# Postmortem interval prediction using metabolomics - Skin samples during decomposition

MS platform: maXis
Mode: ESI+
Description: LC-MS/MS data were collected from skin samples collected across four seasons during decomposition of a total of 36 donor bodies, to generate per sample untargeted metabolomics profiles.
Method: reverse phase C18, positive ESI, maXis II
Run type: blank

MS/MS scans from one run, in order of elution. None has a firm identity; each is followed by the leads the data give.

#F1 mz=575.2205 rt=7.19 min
173.0993	379
189.1144	503 [C9H17O4+]
232.1156	386
233.0773	1311 [C11H14NaO4+]
261.1057	3140
262.1125	1078
337.0065	728
337.1050	10000
338.0756	539
338.1144	1129
365.0291	634
365.1392	7749
366.0878	335
366.1442	1945
367.1432	510
401.1105	328
465.8805	350
490.3037	320
560.4118	313
Interpretation: Likely formula C31H36O9 ([M+Na]+, ion C31H36NaO9+).

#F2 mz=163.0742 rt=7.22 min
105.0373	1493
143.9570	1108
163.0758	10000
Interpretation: The ion is C10H11O2+. A better scan would help confirm this.

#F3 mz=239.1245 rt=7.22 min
105.0349	1279 [C7H5O+]
117.0942	1175
137.1095	1541
163.0752	10000 [C10H11O2+ (loss of C3H8O2)]
164.0801	1175
165.0812	966
179.1318	705
221.1168	1593 [C13H17O3+ (loss of H2O)]
Interpretation: Likely formula C13H18O4 ([M+H]+, ion C13H19O4+). Likely class: Benzene and substituted derivatives. A better scan would help confirm this.
Ranked candidates for C13H18O4 [M+H]+: 1-(2-hydroxypropoxy)propan-2-yl benzoate, CC(O)COCC(C)OC(=O)c1ccccc1 29% | 3-(3-hydroxypropoxy)propyl benzoate, O=C(OCCCOCCCO)c1ccccc1 10% | 2-(2-hydroxypropoxy)propyl benzoate, CC(O)COC(C)COC(=O)c1ccccc1 5% | 1-(1-hydroxypropan-2-yloxy)propan-2-yl benzoate, CC(CO)OCC(C)OC(=O)c1ccccc1 5% | 2-(1-hydroxypropan-2-yloxy)propyl benzoate, CC(CO)OC(C)COC(=O)c1ccccc1 3% | none of these 48%

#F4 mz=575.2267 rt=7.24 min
166.1635	492
195.0806	591 [C14H11O+]
209.1212	635
233.0144	412
233.0770	1271 [C11H14NaO4+]
234.0711	475
261.0798	797
261.1138	5415 [C15H17O4+]
265.1425	537
277.0277	331
321.2889	707
337.0989	10000
338.0601	403
338.1091	2524
339.1241	976
363.1863	385
365.0487	922
365.1347	9453
365.2025	331
365.3532	313
366.1361	3608
367.1220	582
367.1491	707 [C20H24NaO5+]
368.1512	465
415.2885	394
430.1530	358
452.9935	403
541.1523	421
Interpretation: Likely formula C31H36O9 ([M+Na]+, ion C31H36NaO9+). A better scan would help confirm this.

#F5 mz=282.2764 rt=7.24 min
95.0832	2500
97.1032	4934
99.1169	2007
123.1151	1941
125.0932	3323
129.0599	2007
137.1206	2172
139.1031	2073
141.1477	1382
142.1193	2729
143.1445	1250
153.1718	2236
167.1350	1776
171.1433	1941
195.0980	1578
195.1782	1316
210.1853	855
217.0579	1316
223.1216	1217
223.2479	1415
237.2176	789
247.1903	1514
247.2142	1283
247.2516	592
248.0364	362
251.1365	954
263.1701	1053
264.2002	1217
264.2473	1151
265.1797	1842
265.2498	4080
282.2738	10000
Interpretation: Mass differences fit NH3 to 265.2498, C2H7N to 237.2176. Small ions: 99.1169 C7H15+.

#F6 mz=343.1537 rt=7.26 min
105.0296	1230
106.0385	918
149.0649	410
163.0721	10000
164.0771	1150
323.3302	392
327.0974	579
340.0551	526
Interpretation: The ion is C20H23O5+. A better scan would help confirm this. Much of the strong signal is not assigned to this ion.

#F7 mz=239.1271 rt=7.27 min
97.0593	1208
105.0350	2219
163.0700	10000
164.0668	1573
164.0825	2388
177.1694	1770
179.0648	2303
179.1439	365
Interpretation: The ion is C13H19O4+. A better scan would help confirm this. Much of the strong signal is not assigned to this ion.

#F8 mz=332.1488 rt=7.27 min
120.0623	1689
127.1293	1718
149.0107	831
149.0605	10000 [C9H9O2+]
150.0489	1772
165.1277	1855 [C11H17O+]
216.9230	1884
217.0750	1191
240.2227	1191
295.0904	748
315.0209	1136
315.1243	3047 [C18H19O5+ (loss of NH3)]
330.2226	1219
330.2666	776
Interpretation: Tentative composition C18H22NO5+.

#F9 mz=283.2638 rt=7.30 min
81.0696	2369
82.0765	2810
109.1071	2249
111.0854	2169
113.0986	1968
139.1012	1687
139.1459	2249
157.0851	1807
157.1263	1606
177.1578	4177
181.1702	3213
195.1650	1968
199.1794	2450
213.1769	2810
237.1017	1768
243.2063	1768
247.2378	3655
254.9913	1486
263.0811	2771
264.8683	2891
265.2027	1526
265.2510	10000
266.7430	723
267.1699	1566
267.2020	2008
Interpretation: Tentatively the lipid FA 18:1 (C18H34O2, [M+H]+). Much of the strong signal is not assigned to this ion.

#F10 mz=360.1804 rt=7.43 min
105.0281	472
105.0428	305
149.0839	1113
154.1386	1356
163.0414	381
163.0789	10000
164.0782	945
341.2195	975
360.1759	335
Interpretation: The ion is C20H26NO5+. A better scan would help confirm this. Much of the strong signal is not assigned to this ion.

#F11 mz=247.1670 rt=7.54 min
124.0595	2021
124.0856	10000 [C6H10N3+]
125.0923	1184
158.1020	1329
165.1140	1038 [C8H13N4+ (loss of C4H6N2)]
206.1415	729 [C10H16N5+ (loss of C2H3N)]
226.0085	1002
229.0928	801
229.1519	1511
231.1716	601
247.1667	1876 [precursor]
Interpretation: The ion is C12H19N6+. A better scan would help confirm this.

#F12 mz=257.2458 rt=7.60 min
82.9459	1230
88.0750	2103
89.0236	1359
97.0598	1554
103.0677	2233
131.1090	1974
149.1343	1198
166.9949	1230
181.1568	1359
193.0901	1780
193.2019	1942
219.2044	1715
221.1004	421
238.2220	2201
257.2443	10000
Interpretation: Not annotated.

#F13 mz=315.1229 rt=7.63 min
93.0724	731
105.0351	1599 [C7H5O+ benzoyl]
148.8837	743
149.0099	617
149.0586	10000 [C9H9O2+ from *CCOC(=O)c1ccccc1]
150.0620	3916
151.0699	403
178.1379	479
183.0936	655
239.2201	706
255.1646	353
Interpretation: Likely Diethylene glycol dibenzoate, O=C(OCCOCCOC(=O)c1ccccc1)c1ccccc1 (C18H18O5, [M+H]+). A better scan would help confirm this.
Ranked candidates for C18H18O5 [M+H]+: Diethylene glycol dibenzoate, O=C(OCCOCCOC(=O)c1ccccc1)c1ccccc1 86% | none of these 14%

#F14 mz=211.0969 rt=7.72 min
95.0851	1030 [C7H11+]
105.0234	1132
105.0385	1434
135.1138	889
137.0640	1030
148.9872	1313
149.0612	10000 [C9H9O2+ from *CCOC(=O)c1ccccc1]
150.0634	1940
151.1205	707
156.1401	707
195.0780	970
196.9116	364
Interpretation: Likely 2-(2-Hydroxyethoxy)ethyl benzoate, O=C(OCCOCCO)c1ccccc1 (C11H14O4, [M+H]+). Likely class: Benzene and substituted derivatives. A better scan would help confirm this.
Ranked candidates for C11H14O4 [M+H]+: 2-(2-Hydroxyethoxy)ethyl benzoate, O=C(OCCOCCO)c1ccccc1 74% | none of these 26%

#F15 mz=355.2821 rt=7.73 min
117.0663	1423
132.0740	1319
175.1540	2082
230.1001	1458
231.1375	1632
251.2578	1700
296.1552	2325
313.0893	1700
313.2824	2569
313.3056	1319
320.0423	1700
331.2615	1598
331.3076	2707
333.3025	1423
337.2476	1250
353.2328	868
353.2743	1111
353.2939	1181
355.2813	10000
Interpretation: Tentative composition C21H39O4+. A better scan would help confirm this.

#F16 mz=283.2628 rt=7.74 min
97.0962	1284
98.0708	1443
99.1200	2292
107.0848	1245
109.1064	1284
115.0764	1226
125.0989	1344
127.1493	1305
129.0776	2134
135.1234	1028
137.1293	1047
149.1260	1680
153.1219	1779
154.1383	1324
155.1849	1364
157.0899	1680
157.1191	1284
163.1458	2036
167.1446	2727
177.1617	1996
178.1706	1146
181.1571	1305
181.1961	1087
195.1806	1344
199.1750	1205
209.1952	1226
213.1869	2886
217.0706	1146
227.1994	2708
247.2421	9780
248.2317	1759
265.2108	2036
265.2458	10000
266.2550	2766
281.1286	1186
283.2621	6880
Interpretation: The ion is C18H35O2+. Much of the strong signal is not assigned to this ion.
